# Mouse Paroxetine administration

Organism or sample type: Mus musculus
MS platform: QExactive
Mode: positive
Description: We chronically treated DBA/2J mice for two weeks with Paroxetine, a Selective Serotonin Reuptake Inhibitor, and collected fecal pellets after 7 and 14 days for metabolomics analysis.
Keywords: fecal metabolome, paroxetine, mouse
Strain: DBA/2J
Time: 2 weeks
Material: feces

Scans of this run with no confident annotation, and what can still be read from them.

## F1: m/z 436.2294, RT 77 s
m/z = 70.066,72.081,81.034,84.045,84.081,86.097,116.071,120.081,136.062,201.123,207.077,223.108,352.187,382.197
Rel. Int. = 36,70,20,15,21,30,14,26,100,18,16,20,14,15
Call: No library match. Formula: undetermined. Precursor loses 3 H2O to 382.197. Small ions: 86.097 C5H12N+, 84.081 C5H10N+, 81.034 C5H5O+, 72.081 C4H10N+, 70.066 C4H8N+. Often a marker: 86.097 (leucine or isoleucine immonium), 84.081 (lysine or pipecolate immonium), 70.066 (proline immonium); isomers are possible.

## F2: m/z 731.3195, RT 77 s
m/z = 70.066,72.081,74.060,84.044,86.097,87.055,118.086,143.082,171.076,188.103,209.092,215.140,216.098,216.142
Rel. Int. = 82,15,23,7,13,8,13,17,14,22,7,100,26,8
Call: C29H47N8O14+; most likely C29H46N8O14 as [M+H]+. No structure assigned. (p = 0.78)

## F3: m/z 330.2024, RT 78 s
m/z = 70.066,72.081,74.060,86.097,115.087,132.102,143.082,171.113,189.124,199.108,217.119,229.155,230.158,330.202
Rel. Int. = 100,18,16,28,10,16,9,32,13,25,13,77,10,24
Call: C15H28N3O5+; most likely C15H27N3O5 as [M+H]+. No structure assigned. Class: Carboxylic acids and derivatives. (p = 0.97).
Structure candidates for C15H27N3O5 [M+H]+, most likely first: 0.27 Thr-Pro-Ile, CCC(C)C(NC(=O)C1CCCN1C(=O)C(N)C(C)O)C(=O)O; 0.15 Thr-Pro-Leu, CC(C)CC(NC(=O)C1CCCN1C(=O)C(N)C(C)O)C(=O)O; 0.58 something else

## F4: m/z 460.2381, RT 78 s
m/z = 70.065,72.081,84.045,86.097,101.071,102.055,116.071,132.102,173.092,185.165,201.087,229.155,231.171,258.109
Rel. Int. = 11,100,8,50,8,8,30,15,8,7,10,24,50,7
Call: C19H34N5O8+; most likely C19H33N5O8 as [M+H]+. No structure assigned. This scan alone may not settle the call. (p = 0.77)

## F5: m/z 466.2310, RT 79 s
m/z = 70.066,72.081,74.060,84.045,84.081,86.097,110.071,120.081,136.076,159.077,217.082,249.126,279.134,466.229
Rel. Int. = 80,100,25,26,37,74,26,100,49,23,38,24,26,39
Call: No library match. Formula: undetermined. Small ions: 86.097 C5H12N+, 84.081 C5H10N+, 84.045 C4H6NO+, 72.081 C4H10N+, 70.066 C4H8N+. Often a marker: 86.097 (leucine or isoleucine immonium), 84.081 (lysine or pipecolate immonium), 84.045 (glutamate or glutamine fragment); isomers are possible.

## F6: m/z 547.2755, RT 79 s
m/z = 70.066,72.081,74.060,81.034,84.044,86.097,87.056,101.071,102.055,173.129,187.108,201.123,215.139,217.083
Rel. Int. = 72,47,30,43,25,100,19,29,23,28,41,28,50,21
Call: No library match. Formula: undetermined. Small ions: 86.097 C5H12N+, 81.034 C5H5O+, 74.060 C3H8NO+, 72.081 C4H10N+, 70.066 C4H8N+. Often a marker: 86.097 (leucine or isoleucine immonium), 70.066 (proline immonium); isomers are possible.

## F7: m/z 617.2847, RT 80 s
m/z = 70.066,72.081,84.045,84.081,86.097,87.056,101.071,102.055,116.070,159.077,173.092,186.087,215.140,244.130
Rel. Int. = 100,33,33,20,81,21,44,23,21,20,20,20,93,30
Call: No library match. Formula: undetermined. Small ions: 101.071 C4H9N2O+, 86.097 C5H12N+, 84.045 C4H6NO+, 72.081 C4H10N+, 70.066 C4H8N+. Often a marker: 86.097 (leucine or isoleucine immonium), 84.045 (glutamate or glutamine fragment), 70.066 (proline immonium); isomers are possible.

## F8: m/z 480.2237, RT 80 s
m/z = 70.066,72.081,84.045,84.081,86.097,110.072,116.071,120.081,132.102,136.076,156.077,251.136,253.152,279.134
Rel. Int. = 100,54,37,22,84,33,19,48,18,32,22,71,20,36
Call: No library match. Formula: undetermined. Small ions: 86.097 C5H12N+, 84.081 C5H10N+, 84.045 C4H6NO+, 72.081 C4H10N+, 70.066 C4H8N+. Often a marker: 86.097 (leucine or isoleucine immonium), 84.081 (lysine or pipecolate immonium), 84.045 (glutamate or glutamine fragment); isomers are possible.

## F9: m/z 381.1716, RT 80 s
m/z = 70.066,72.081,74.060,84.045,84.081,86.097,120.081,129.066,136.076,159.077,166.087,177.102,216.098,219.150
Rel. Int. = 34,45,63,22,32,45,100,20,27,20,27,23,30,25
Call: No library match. Formula: undetermined. Small ions: 86.097 C5H12N+, 84.081 C5H10N+, 74.060 C3H8NO+, 72.081 C4H10N+, 70.066 C4H8N+. Often a marker: 86.097 (leucine or isoleucine immonium), 84.081 (lysine or pipecolate immonium), 70.066 (proline immonium); isomers are possible.

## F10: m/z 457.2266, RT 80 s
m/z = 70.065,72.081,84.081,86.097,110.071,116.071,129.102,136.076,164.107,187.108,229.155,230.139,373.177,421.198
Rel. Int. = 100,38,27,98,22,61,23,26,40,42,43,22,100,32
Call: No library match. Formula: undetermined. Small ions: 116.071 C5H10NO2+, 86.097 C5H12N+, 84.081 C5H10N+, 72.081 C4H10N+, 70.065 C4H8N+. Often a marker: 86.097 (leucine or isoleucine immonium), 84.081 (lysine or pipecolate immonium), 70.065 (proline immonium); isomers are possible.

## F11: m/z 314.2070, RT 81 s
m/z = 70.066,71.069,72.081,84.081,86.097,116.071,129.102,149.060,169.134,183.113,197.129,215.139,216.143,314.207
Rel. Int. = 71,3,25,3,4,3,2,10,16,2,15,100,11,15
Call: [M+H]+ of C15H27N3O4; a weak lead is Val-Pro-Val, CC(C)C(N)C(=O)N1CCCC1C(=O)NC(C(=O)O)C(C)C or something close to it. (p = 0.56).
Structure candidates for C15H27N3O4 [M+H]+, most likely first: 0.56 Val-Pro-Val, CC(C)C(N)C(=O)N1CCCC1C(=O)NC(C(=O)O)C(C)C; 0.44 something else

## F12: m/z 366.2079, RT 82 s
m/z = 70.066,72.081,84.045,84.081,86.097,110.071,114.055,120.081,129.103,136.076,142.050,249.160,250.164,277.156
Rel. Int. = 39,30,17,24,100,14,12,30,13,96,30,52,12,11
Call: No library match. Formula: undetermined. Small ions: 142.050 C6H8NO3+, 86.097 C5H12N+, 84.081 C5H10N+, 72.081 C4H10N+, 70.066 C4H8N+. Often a marker: 86.097 (leucine or isoleucine immonium), 84.081 (lysine or pipecolate immonium), 70.066 (proline immonium); isomers are possible.

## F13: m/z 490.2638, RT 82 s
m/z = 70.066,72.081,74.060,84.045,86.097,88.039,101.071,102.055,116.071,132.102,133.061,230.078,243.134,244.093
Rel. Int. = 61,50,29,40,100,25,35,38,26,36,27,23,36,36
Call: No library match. Formula: undetermined. Small ions: 102.055 C4H8NO2+, 86.097 C5H12N+, 84.045 C4H6NO+, 72.081 C4H10N+, 70.066 C4H8N+. Often a marker: 86.097 (leucine or isoleucine immonium), 84.045 (glutamate or glutamine fragment), 70.066 (proline immonium); isomers are possible.

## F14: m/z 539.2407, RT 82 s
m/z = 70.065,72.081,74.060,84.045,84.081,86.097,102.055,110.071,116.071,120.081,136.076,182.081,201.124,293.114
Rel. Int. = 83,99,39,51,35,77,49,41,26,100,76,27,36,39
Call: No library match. Formula: undetermined. Small ions: 102.055 C4H8NO2+, 86.097 C5H12N+, 84.045 C4H6NO+, 72.081 C4H10N+, 70.065 C4H8N+. Often a marker: 86.097 (leucine or isoleucine immonium), 84.045 (glutamate or glutamine fragment), 70.065 (proline immonium); isomers are possible.

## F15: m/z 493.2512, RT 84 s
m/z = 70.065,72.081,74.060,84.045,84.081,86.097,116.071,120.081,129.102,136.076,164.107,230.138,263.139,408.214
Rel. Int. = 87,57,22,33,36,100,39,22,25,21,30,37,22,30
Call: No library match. Formula: undetermined. Small ions: 116.071 C5H10NO2+, 86.097 C5H12N+, 84.081 C5H10N+, 72.081 C4H10N+, 70.065 C4H8N+. Often a marker: 86.097 (leucine or isoleucine immonium), 84.081 (lysine or pipecolate immonium), 70.065 (proline immonium); isomers are possible.

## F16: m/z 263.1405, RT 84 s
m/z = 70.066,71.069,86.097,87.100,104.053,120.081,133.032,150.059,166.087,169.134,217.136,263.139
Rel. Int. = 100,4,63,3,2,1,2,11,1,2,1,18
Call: C11H23N2O3S+; most likely C11H22N2O3S as [M+H]+. No structure assigned. Class: Carboxylic acids and derivatives. (p = 0.93).
Structure candidates for C11H22N2O3S [M+H]+, most likely first: 0.17 Leu-met, CSCCC(NC(=O)C(N)CC(C)C)C(=O)O; 0.07 H-Ile-Met-OH, CCC(C)C(N)C(=O)NC(CCSC)C(=O)O; 0.76 something else

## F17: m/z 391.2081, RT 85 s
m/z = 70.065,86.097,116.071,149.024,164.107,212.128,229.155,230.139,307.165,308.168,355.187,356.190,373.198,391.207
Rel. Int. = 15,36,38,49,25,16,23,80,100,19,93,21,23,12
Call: Tentative composition C17H31N2O8+. This spectrum alone may not be enough to confirm it. (p = 0.65)

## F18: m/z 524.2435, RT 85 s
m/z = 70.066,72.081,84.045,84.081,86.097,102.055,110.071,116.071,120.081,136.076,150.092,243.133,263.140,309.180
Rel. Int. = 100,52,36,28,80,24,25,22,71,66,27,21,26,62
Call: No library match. Formula: undetermined. Small ions: 86.097 C5H12N+, 84.081 C5H10N+, 84.045 C4H6NO+, 72.081 C4H10N+, 70.066 C4H8N+. Often a marker: 86.097 (leucine or isoleucine immonium), 84.081 (lysine or pipecolate immonium), 84.045 (glutamate or glutamine fragment); isomers are possible.

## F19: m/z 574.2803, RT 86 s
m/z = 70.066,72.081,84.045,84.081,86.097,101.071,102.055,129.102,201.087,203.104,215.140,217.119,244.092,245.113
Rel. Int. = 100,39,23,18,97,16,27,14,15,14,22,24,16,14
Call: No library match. Formula: undetermined. Small ions: 102.055 C4H8NO2+, 86.097 C5H12N+, 84.045 C4H6NO+, 72.081 C4H10N+, 70.066 C4H8N+. Often a marker: 86.097 (leucine or isoleucine immonium), 84.045 (glutamate or glutamine fragment), 70.066 (proline immonium); isomers are possible.

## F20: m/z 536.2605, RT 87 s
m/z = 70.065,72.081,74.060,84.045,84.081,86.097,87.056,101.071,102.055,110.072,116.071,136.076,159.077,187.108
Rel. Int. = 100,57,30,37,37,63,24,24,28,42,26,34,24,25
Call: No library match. Tentative formulas, best first: C26H38N3O9+ (92% of fragment height). Small ions: 86.097 C5H12N+, 84.081 C5H10N+, 84.045 C4H6NO+, 72.081 C4H10N+, 70.065 C4H8N+. Often a marker: 86.097 (leucine or isoleucine immonium), 84.081 (lysine or pipecolate immonium), 84.045 (glutamate or glutamine fragment); isomers are possible.

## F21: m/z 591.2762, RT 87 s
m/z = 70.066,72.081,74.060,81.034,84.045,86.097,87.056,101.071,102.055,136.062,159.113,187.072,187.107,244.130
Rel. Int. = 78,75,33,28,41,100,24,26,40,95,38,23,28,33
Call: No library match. Formula: undetermined. Small ions: 102.055 C4H8NO2+, 86.097 C5H12N+, 84.045 C4H6NO+, 72.081 C4H10N+, 70.066 C4H8N+. Often a marker: 86.097 (leucine or isoleucine immonium), 84.045 (glutamate or glutamine fragment), 70.066 (proline immonium); isomers are possible.

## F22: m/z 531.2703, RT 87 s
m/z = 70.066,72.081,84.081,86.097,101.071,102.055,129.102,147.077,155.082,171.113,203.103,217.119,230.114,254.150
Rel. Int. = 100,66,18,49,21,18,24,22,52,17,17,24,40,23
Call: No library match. Tentative formulas, best first: C28H39N2O8+ (92% of fragment height). Small ions: 147.077 C5H11N2O3+, 101.071 C4H9N2O+, 86.097 C5H12N+, 72.081 C4H10N+, 70.066 C4H8N+. Often a marker: 86.097 (leucine or isoleucine immonium), 70.066 (proline immonium); isomers are possible.

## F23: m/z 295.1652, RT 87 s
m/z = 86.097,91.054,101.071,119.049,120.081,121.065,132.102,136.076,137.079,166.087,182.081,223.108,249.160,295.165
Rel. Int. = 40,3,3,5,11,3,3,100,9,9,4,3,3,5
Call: [M+H]+ of C15H22N2O4; probably Ile-Tyr, CCC(C)C(N)C(=O)NC(Cc1ccc(O)cc1)C(=O)O or a near isomer. Class: Carboxylic acids and derivatives. (p = 0.74).
Structure candidates for C15H22N2O4 [M+H]+, most likely first: 0.30 H-Leu-Tyr-OH, CC(C)CC(N)C(=O)NC(Cc1ccc(O)cc1)C(=O)O; 0.06 Ile-Tyr, CCC(C)C(N)C(=O)NC(Cc1ccc(O)cc1)C(=O)O; 0.06 H-Tyr-Leu-OH, CC(C)CC(NC(=O)C(N)Cc1ccc(O)cc1)C(=O)O; 0.58 something else

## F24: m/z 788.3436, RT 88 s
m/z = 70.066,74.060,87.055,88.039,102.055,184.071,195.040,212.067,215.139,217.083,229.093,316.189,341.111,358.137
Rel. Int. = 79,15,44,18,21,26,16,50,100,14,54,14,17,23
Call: C31H50N9O15+; most likely C31H49N9O15 as [M+H]+. No structure assigned. (p = 0.74)

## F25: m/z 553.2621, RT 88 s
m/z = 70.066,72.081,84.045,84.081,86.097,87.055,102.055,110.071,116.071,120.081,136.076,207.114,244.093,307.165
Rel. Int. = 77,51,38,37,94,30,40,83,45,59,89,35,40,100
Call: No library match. Formula: undetermined. Small ions: 116.071 C5H10NO2+, 102.055 C4H8NO2+, 86.097 C5H12N+, 72.081 C4H10N+, 70.066 C4H8N+. Often a marker: 86.097 (leucine or isoleucine immonium), 70.066 (proline immonium); isomers are possible.

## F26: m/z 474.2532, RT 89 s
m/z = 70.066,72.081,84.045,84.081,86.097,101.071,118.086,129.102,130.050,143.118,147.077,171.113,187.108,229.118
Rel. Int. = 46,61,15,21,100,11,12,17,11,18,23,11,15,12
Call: Tentative composition C20H36N5O8+. This scan alone may not settle the call. (p = 0.71)

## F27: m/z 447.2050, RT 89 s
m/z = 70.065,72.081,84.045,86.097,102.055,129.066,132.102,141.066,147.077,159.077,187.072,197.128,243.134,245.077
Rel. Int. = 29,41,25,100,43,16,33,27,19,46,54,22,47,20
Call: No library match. Formula: undetermined. Small ions: 159.077 C6H11N2O3+, 102.055 C4H8NO2+, 86.097 C5H12N+, 72.081 C4H10N+, 70.065 C4H8N+. Often a marker: 86.097 (leucine or isoleucine immonium), 70.065 (proline immonium); isomers are possible.

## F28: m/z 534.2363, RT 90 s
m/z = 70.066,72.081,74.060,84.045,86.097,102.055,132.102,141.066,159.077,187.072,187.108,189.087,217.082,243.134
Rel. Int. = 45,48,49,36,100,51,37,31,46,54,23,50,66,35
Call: C21H36N5O11+; most likely C21H35N5O11 as [M+H]+. No structure assigned. (p = 0.87)

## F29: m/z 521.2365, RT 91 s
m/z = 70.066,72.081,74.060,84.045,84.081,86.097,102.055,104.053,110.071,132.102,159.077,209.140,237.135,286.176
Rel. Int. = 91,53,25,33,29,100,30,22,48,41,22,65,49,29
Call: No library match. Formula: undetermined. Small ions: 102.055 C4H8NO2+, 86.097 C5H12N+, 84.045 C4H6NO+, 72.081 C4H10N+, 70.066 C4H8N+. Often a marker: 86.097 (leucine or isoleucine immonium), 84.045 (glutamate or glutamine fragment), 70.066 (proline immonium); isomers are possible.
